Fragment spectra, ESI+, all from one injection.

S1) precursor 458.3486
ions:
  - [57.0705, 24, "C4H9+"]
  - [71.0860, 54, "C5H11+"]
  - [85.1015, 32, "C6H13+"]
  - [89.0600, 100]
  - [121.0653, 77, "C8H9O+"]
  - [133.0866, 67]
  - [165.0915, 49, "C10H13O2+"]
  - [209.1181, 19, "C12H17O3+"]
  - [315.1809, 80, "C16H27O6+"]
  - [441.3221, 17, "C25H45O6+"]
Interpretation: [M+NH4]+ of C25H44O6; a weak lead is CCCCCCCCCc1ccc(OCCOCCOCCOCCOCCO)cc1 or something close to it. Class: Benzene and substituted derivatives. Retention 323 s.
Structure candidates for C25H44O6 [M+NH4]+, most likely first: CCCCCCC(C)(C)c1ccc(OCCOCCOCCOCCOCCO)cc1: 0.28 | CCCCCCCCCc1ccc(OCCOCCOCCOCCOCCO)cc1: 0.14 | other: 0.58

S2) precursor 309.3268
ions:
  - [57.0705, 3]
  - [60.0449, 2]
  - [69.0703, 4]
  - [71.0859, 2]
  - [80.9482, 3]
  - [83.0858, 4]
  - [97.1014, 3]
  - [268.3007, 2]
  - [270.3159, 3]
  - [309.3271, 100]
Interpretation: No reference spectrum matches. Candidate ion formulas, none certain: C20H41N2+ (81% of fragment height). If C20H41N2+: fragment formulas: 270.3159 C18H40N+, 268.3007 C18H38N+, 97.1014 C7H13+, 83.0858 C6H11+, 71.0859 C5H11+, 69.0703 C5H9+, 57.0705 C4H9+. Retention 324 s.

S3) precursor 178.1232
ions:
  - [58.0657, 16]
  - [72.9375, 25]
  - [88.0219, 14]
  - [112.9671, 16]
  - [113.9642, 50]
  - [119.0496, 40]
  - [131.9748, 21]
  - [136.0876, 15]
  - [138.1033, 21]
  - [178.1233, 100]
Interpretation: Ion formula probably C11H16NO+. This spectrum alone may not be enough to confirm it. Retention 320 s.

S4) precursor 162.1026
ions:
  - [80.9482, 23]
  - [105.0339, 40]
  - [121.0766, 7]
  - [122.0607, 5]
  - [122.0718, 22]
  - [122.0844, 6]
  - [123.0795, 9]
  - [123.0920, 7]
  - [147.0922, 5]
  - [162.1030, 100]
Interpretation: Ion formula probably C9H12N3+. This spectrum alone may not be enough to confirm it. Retention 319 s.

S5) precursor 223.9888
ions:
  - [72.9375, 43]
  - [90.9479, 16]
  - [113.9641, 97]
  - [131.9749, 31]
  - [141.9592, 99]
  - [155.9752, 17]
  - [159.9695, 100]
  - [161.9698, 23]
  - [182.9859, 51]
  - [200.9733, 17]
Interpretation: Reads as inorganic or metal-containing ion. Retention 315 s.

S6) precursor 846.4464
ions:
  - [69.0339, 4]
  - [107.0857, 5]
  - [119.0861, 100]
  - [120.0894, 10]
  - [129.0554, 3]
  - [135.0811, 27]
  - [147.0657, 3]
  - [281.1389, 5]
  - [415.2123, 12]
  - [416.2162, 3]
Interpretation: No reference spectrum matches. No formula scored well. Retention 290 s.

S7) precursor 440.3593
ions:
  - [57.0704, 20, "C4H9+"]
  - [71.0860, 22, "C5H11+"]
  - [83.0858, 4]
  - [85.1014, 26, "C6H13+"]
  - [89.0599, 100, "C4H9O2+"]
  - [90.9768, 7]
  - [133.0865, 52, "C6H13O3+"]
  - [177.1126, 12, "C8H17O4+"]
  - [283.1757, 15, "C12H27O7+"]
  - [423.3321, 13, "C22H47O7+"]
Interpretation: [M+NH4]+ of C22H46O7; a weak lead is CCCCCCCCCCOCCOCCOCCOCCOCCOCCO or something close to it. Class: Organooxygen compounds. Retention 312 s.
Structure candidates for C22H46O7 [M+NH4]+, most likely first: CCCCCCCCCCOCCOCCOCCOCCOCCOCCO: 0.63 | CC(C)CCCCCCCOCCOCCOCCOCCOCCOCCO: 0.06 | other: 0.31

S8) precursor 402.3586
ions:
  - [57.0705, 3]
  - [71.0860, 2]
  - [93.0701, 2]
  - [95.0857, 2]
  - [97.1015, 2]
  - [143.1073, 6, "C8H15O2+"]
  - [149.1329, 2]
  - [283.2638, 100, "C18H35O2+"]
  - [284.2672, 23]
  - [402.3585, 22, "C23H48NO4+ precursor"]
Interpretation: [M]+ of C23H48NO4; a weak lead is 2-hexadecanoyloxyethyl-bis(2-hydroxyethyl)-methylazanium, CCCCCCCCCCCCCCCC(=O)OCC[N+](C)(CCO)CCO or something close to it. Retention 321 s.
Structure candidates, most likely first: 2-hexadecanoyloxyethyl-bis(2-hydroxyethyl)-methylazanium, CCCCCCCCCCCCCCCC(=O)OCC[N+](C)(CCO)CCO as [M]+: 0.69 | 2-[2-[2-(methylamino)ethoxy]ethoxy]ethyl hexadecanoate, CCCCCCCCCCCCCCCC(=O)OCCOCCOCCNC as [M+H]+: 0.05 | other: 0.26

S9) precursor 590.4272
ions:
  - [57.0704, 17, "C4H9+"]
  - [71.0859, 36, "C5H11+"]
  - [85.1014, 24, "C6H13+"]
  - [89.0599, 100]
  - [121.0653, 25, "C8H9O+"]
  - [133.0865, 62]
  - [165.0915, 14, "C10H13O2+"]
  - [177.1127, 16]
  - [247.2061, 19, "C17H27O+"]
  - [291.2324, 26, "C19H31O2+"]
Interpretation: [M+NH4]+ of C31H56O9; a weak lead is CCCCCCCCCc1ccc(OCCOCCOCCOCCOCCOCCOCCOCCO)cc1 or something close to it. Class: Phenol ethers. Retention 322 s.
Structure candidates for C31H56O9 [M+NH4]+, most likely first: CCCCCCCCCc1ccc(OCCOCCOCCOCCOCCOCCOCCOCCO)cc1: 0.42 | CCCCCCC(C)(C)c1ccc(OCCOCCOCCOCCOCCOCCOCCOCCO)cc1: 0.07 | CCC(C)CCC(CC)c1ccc(OCCOCCOCCOCCOCCOCCOCCOCCO)cc1: 0.03 | other: 0.48

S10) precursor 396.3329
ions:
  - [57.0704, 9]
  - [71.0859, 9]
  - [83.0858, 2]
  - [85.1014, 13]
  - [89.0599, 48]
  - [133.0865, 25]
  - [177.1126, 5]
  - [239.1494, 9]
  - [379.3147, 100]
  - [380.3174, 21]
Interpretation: Likely formula C20H42O6 ([M+NH4]+, ion C20H46NO6+). Much of the strong signal is not assigned to this ion. Retention 310 s.

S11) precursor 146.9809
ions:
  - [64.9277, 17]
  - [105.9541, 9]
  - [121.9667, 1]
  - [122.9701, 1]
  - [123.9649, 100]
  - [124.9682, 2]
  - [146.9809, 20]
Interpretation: Probably not a sample metabolite as such: magnesium adduct ion, MgC2H4N2O2Cl+. Retention 304 s.

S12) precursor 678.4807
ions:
  - [57.0705, 22, "C4H9+"]
  - [71.0860, 35, "C5H11+"]
  - [85.1015, 22, "C6H13+"]
  - [87.0443, 20, "C4H7O2+"]
  - [89.0600, 100, "C4H9O2+"]
  - [133.0866, 56, "C6H13O3+"]
  - [247.2063, 18, "C17H27O+"]
  - [291.2324, 19, "C19H31O2+"]
  - [439.2043, 18]
  - [495.2670, 32]
Interpretation: [M+NH4]+ of C35H64O11; a weak lead is CC(C)CCCCCCc1ccc(OCCOCCOCCOCCOCCOCCOCCOCCOCCOCCO)cc1 or something close to it. Class: Phenol ethers. Retention 321 s.
Structure candidates for C35H64O11 [M+NH4]+, most likely first: CCCCCCCCCc1ccc(OCCOCCOCCOCCOCCOCCOCCOCCOCCOCCO)cc1: 0.29 | CCCCCCC(C)(C)c1ccc(OCCOCCOCCOCCOCCOCCOCCOCCOCCOCCO)cc1: 0.14 | CC(C)C(C)CC(C)(C)c1ccc(OCCOCCOCCOCCOCCOCCOCCOCCOCCOCCO)cc1: 0.06 | CC(C)CCCCCCc1ccc(OCCOCCOCCOCCOCCOCCOCCOCCOCCOCCO)cc1: 0.03 | other: 0.48

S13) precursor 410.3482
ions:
  - [57.0705, 26, "C4H9+"]
  - [71.0860, 23, "C5H11+"]
  - [85.1014, 20, "C6H13+"]
  - [89.0599, 100]
  - [133.0866, 50]
  - [151.0970, 5, "C6H15O4+"]
  - [177.1128, 10]
  - [239.1494, 21, "C10H23O6+"]
  - [393.3219, 18, "C21H45O6+"]
  - [394.3248, 5]
Interpretation: [M+NH4]+ of C21H44O6; a weak lead is 2-[2-[2-[2-(2-undecoxyethoxy)ethoxy]ethoxy]ethoxy]ethanol, CCCCCCCCCCCOCCOCCOCCOCCOCCO or something close to it. Class: Organooxygen compounds. Retention 321 s.
Structure candidates for C21H44O6 [M+NH4]+, most likely first: 2-[2-[2-[2-(2-undecoxyethoxy)ethoxy]ethoxy]ethoxy]ethanol, CCCCCCCCCCCOCCOCCOCCOCCOCCO: 0.57 | CC(C)CCCCCCCCOCCOCCOCCOCCOCCO: 0.06 | CCCCCCCC(C)CCOCCOCCOCCOCCOCCO: 0.05 | CCC(C)CCCCCCCOCCOCCOCCOCCOCCO: 0.05 | other: 0.27

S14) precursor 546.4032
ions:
  - [57.0705, 17, "C4H9+"]
  - [71.0860, 37, "C5H11+"]
  - [85.1014, 21, "C6H13+"]
  - [89.0599, 100]
  - [121.0653, 31, "C8H9O+"]
  - [133.0866, 69]
  - [165.0916, 19, "C10H13O2+"]
  - [177.1128, 18]
  - [247.2061, 20, "C17H27O+"]
  - [291.2325, 24, "C19H31O2+"]
Interpretation: [M+NH4]+ of C29H52O8; a weak lead is CCCCCCCCCc1ccc(OCCOCCOCCOCCOCCOCCOCCO)cc1 or something close to it. Class: Benzene and substituted derivatives. Retention 323 s.
Structure candidates for C29H52O8 [M+NH4]+, most likely first: CCCCCCCCCc1ccc(OCCOCCOCCOCCOCCOCCOCCO)cc1: 0.22 | CCCCCCC(C)(C)c1ccc(OCCOCCOCCOCCOCCOCCOCCO)cc1: 0.18 | other: 0.60

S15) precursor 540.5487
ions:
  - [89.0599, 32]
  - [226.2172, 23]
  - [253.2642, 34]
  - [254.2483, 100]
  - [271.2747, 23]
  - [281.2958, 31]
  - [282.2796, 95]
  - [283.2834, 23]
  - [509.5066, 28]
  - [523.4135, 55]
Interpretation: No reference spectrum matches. No formula scored well. Mass differences fit CH5N to 509.5066. Retention 322 s.

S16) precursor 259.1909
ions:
  - [55.0548, 13, "C4H7+"]
  - [57.0705, 18, "C4H9+"]
  - [62.0606, 17]
  - [71.0859, 27, "C5H11+"]
  - [83.0495, 10, "C5H7O+"]
  - [94.0654, 16]
  - [101.0600, 65, "C5H9O2+"]
  - [111.0445, 100, "C6H7O2+"]
  - [129.0552, 74, "C6H9O3+"]
  - [147.0658, 70, "C6H11O4+"]
Interpretation: Likely Mono(2-ethylhexyl) adipate, CCCCC(CC)COC(=O)CCCCC(=O)O or a close isomer (C14H26O4, [M+H]+). Class: Fatty Acyls. Retention 304 s.
Structure candidates for C14H26O4 [M+H]+, most likely first: Mono(2-ethylhexyl) adipate, CCCCC(CC)COC(=O)CCCCC(=O)O: 0.40 | Diisobutyl adipate, CC(C)COC(=O)CCCCC(=O)OCC(C)C: 0.04 | other: 0.56

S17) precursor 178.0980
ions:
  - [58.0657, 24, "C3H8N+"]
  - [72.9375, 34]
  - [88.0218, 21]
  - [113.9641, 61]
  - [119.0497, 64, "C8H7O+"]
  - [121.0765, 22, "C7H9N2+"]
  - [131.9748, 27]
  - [137.0716, 24, "C7H9N2O+"]
  - [138.1033, 37]
  - [178.0982, 100, "C9H12N3O+ precursor"]
Interpretation: Ion formula probably C9H12N3O+. Retention 327 s.

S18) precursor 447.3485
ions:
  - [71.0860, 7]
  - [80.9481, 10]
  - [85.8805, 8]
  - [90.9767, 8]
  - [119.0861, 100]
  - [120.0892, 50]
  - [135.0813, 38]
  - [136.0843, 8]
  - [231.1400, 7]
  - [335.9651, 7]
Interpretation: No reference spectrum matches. No formula scored well. Retention 295 s.

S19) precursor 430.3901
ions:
  - [57.0705, 4]
  - [107.0858, 4, "C8H11+"]
  - [119.0861, 40, "C9H11+"]
  - [133.0655, 14, "C9H9O+"]
  - [135.0811, 14, "C9H11O+"]
  - [311.2951, 100, "C20H39O2+"]
  - [312.2985, 24]
  - [413.2759, 22]
  - [414.2791, 5]
  - [430.3899, 27, "C25H52NO4+ precursor"]
Interpretation: [M]+ of C25H52NO4; a weak lead is bis(2-hydroxyethyl)-methyl-(2-octadecanoyloxyethyl)azanium, CCCCCCCCCCCCCCCCCC(=O)OCC[N+](C)(CCO)CCO or something close to it. Retention 305 s.
Structure candidates, most likely first: bis(2-hydroxyethyl)-methyl-(2-octadecanoyloxyethyl)azanium, CCCCCCCCCCCCCCCCCC(=O)OCC[N+](C)(CCO)CCO as [M]+: 0.54 | 2-(2-prop-2-enoxyethoxy)ethyl octadecanoate, C=CCOCCOCCOC(=O)CCCCCCCCCCCCCCCCC as [M+NH4]+: 0.04 | 2-[2-[2-(methylamino)ethoxy]ethoxy]ethyl octadecanoate, CCCCCCCCCCCCCCCCCC(=O)OCCOCCOCCNC as [M+H]+: 0.03 | other: 0.39

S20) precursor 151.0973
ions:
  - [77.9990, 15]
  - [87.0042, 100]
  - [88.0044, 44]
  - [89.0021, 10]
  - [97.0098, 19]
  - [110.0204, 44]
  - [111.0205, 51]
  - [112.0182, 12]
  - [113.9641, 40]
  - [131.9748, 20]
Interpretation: Ion formula probably C6H15O4+. Much of the strong signal is not assigned to this ion. Retention 296 s.

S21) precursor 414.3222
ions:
  - [57.0705, 21, "C4H9+"]
  - [71.0859, 49, "C5H11+"]
  - [85.1014, 29, "C6H13+"]
  - [89.0599, 65]
  - [121.0653, 68, "C8H9O+"]
  - [133.0865, 30]
  - [165.0915, 44, "C10H13O2+"]
  - [209.1180, 11, "C12H17O3+"]
  - [271.1545, 100, "C14H23O5+"]
  - [272.1580, 18]
Interpretation: [M+NH4]+ of C23H40O5; a weak lead is nonoxynol 4, CCCCCCCCCc1ccc(OCCOCCOCCOCCO)cc1 or something close to it. Retention 324 s.
Structure candidates for C23H40O5 [M+NH4]+, most likely first: CCCCCCC(C)(C)c1ccc(OCCOCCOCCOCCO)cc1: 0.30 | nonoxynol 4, CCCCCCCCCc1ccc(OCCOCCOCCOCCO)cc1: 0.19 | other: 0.51

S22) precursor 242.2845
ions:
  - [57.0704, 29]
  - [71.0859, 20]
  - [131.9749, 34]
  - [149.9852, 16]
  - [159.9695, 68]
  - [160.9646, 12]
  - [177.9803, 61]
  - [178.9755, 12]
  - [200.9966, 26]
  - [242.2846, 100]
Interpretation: The ion is C16H36N+. Much of the strong signal is not assigned to this ion. Retention 297 s.

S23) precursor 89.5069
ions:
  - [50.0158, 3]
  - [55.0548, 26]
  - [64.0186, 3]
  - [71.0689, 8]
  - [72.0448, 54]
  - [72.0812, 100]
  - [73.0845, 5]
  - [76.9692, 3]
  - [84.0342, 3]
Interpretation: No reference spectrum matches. No formula scored well. Retention 329 s.

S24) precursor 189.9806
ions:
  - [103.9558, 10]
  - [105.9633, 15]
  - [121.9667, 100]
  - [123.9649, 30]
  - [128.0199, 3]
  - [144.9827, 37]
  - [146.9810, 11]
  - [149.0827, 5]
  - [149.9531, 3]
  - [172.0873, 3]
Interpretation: Reads as inorganic or metal-containing ion. Retention 306 s.

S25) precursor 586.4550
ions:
  - [57.0705, 25, "C4H9+"]
  - [71.0860, 24, "C5H11+"]
  - [73.0652, 6, "C4H9O+"]
  - [85.1015, 22, "C6H13+"]
  - [87.0444, 11, "C4H7O2+"]
  - [89.0600, 100, "C4H9O2+"]
  - [117.0915, 8, "C6H13O2+"]
  - [133.0866, 53, "C6H13O3+"]
  - [177.1129, 16, "C8H17O4+"]
  - [287.2586, 6, "C17H35O3+"]
Interpretation: [M+NH4]+ of C29H60O10; a weak lead is CCCCCCCCCCCOCCOCCOCCOCCOCCOCCOCCOCCOCCO or something close to it. Class: Organooxygen compounds. Retention 319 s.
Structure candidates for C29H60O10 [M+NH4]+, most likely first: CCCCCCCCCCCOCCOCCOCCOCCOCCOCCOCCOCCOCCO: 0.62 | other: 0.38

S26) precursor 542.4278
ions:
  - [57.0705, 24, "C4H9+"]
  - [71.0859, 19, "C5H11+"]
  - [73.0652, 6, "C4H9O+"]
  - [85.1014, 21, "C6H13+"]
  - [87.0443, 6, "C4H7O2+"]
  - [89.0599, 100, "C4H9O2+"]
  - [90.0633, 5]
  - [133.0865, 46, "C6H13O3+"]
  - [177.1128, 15, "C8H17O4+"]
  - [525.4008, 5, "C27H57O9+"]
Interpretation: [M+NH4]+ of C27H56O9; a weak lead is CCCCCCCCCCCOCCOCCOCCOCCOCCOCCOCCOCCO or something close to it. Class: Organooxygen compounds. Retention 319 s.
Structure candidates for C27H56O9 [M+NH4]+, most likely first: CCCCCCCCCCCOCCOCCOCCOCCOCCOCCOCCOCCO: 0.60 | other: 0.40

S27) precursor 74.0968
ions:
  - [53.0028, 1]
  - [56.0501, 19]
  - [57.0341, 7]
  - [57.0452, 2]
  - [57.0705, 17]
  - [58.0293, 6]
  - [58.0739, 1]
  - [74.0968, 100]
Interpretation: The ion is C4H12N+. May be an in-source fragment. Retention 314 s.

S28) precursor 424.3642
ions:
  - [57.0705, 29, "C4H9+"]
  - [71.0860, 26, "C5H11+"]
  - [73.0652, 5, "C4H9O+"]
  - [85.1014, 17, "C6H13+"]
  - [89.0599, 100]
  - [133.0866, 56]
  - [177.1128, 9]
  - [239.1494, 20, "C10H23O6+"]
  - [365.1938, 5]
  - [407.3376, 16, "C22H47O6+"]
Interpretation: [M+NH4]+ of C22H46O6; a weak lead is Laureth-5, CCCCCCCCCCCCOCCOCCOCCOCCOCCO or something close to it. Class: Organooxygen compounds. Retention 330 s.
Structure candidates for C22H46O6 [M+NH4]+, most likely first: Laureth-5, CCCCCCCCCCCCOCCOCCOCCOCCOCCO: 0.69 | CCCCCC(C)CCCCCOCCOCCOCCOCCOCCO: 0.07 | CCCCCCCCC(C)CCOCCOCCOCCOCCOCCO: 0.06 | CCCCCCC(C)CCCCOCCOCCOCCOCCOCCO: 0.03 | other: 0.15

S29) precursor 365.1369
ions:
  - [57.0705, 23, "C4H9+"]
  - [71.0860, 27, "C5H11+"]
  - [80.9481, 19]
  - [85.1015, 25, "C6H13+"]
  - [89.0600, 56]
  - [133.0866, 23]
  - [195.1237, 28]
  - [349.2741, 14]
  - [349.2957, 14]
  - [365.1368, 100, "C20H22NaO5+ precursor"]
Interpretation: Ion formula probably C20H22NaO5+. This spectrum alone may not be enough to confirm it. Retention 318 s.

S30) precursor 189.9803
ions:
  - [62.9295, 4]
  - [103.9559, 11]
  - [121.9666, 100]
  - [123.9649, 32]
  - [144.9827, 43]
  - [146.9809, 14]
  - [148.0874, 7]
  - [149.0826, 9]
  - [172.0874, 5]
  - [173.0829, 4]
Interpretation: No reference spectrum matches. No formula scored well. Retention 327 s.

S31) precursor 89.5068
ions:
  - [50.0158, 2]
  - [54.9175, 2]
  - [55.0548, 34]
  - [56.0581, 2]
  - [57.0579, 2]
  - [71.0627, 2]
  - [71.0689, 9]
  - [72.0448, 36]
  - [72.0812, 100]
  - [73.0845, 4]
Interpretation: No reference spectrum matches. No formula scored well. Retention 294 s.

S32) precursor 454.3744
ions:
  - [57.0705, 21, "C4H9+"]
  - [71.0860, 21, "C5H11+"]
  - [73.0652, 6, "C4H9O+"]
  - [85.1014, 20, "C6H13+"]
  - [89.0599, 100, "C4H9O2+"]
  - [133.0866, 48, "C6H13O3+"]
  - [177.1128, 14, "C8H17O4+"]
  - [243.2323, 6, "C15H31O2+"]
  - [283.1757, 11, "C12H27O7+"]
  - [437.3481, 11, "C23H49O7+"]
Interpretation: [M+NH4]+ of C23H48O7; a weak lead is CCCCCCCCCCCOCCOCCOCCOCCOCCOCCO or something close to it. Class: Organooxygen compounds. Retention 320 s.
Structure candidates for C23H48O7 [M+NH4]+, most likely first: CCCCCCCCCCCOCCOCCOCCOCCOCCOCCO: 0.67 | other: 0.33

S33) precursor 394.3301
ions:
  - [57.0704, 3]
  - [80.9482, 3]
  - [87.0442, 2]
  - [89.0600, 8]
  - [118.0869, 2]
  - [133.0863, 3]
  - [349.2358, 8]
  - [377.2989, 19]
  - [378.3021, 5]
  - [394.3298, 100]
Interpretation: The ion is C22H45NNaO3+. This ion alone may not settle the call. Retention 318 s.

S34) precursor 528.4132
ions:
  - [57.0705, 15, "C4H9+"]
  - [71.0860, 17, "C5H11+"]
  - [73.0652, 3]
  - [85.1015, 28, "C6H13+"]
  - [87.0443, 9, "C4H7O2+"]
  - [89.0599, 100, "C4H9O2+"]
  - [117.0914, 5, "C6H13O2+"]
  - [133.0866, 61, "C6H13O3+"]
  - [177.1129, 10, "C8H17O4+"]
  - [270.2070, 3]
Interpretation: Likely CCCCCCCCCCOCCOCCOCCOCCOCCOCCOCCOCCO or a close isomer (C26H54O9, [M+NH4]+). Class: Organooxygen compounds. Retention 311 s.
Structure candidates for C26H54O9 [M+NH4]+, most likely first: CCCCCCCCCCOCCOCCOCCOCCOCCOCCOCCOCCO: 0.70 | other: 0.30

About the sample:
Acquired on: Q-Exactive
Run type: blank
Dataset: ApoEKO IHC mousegut
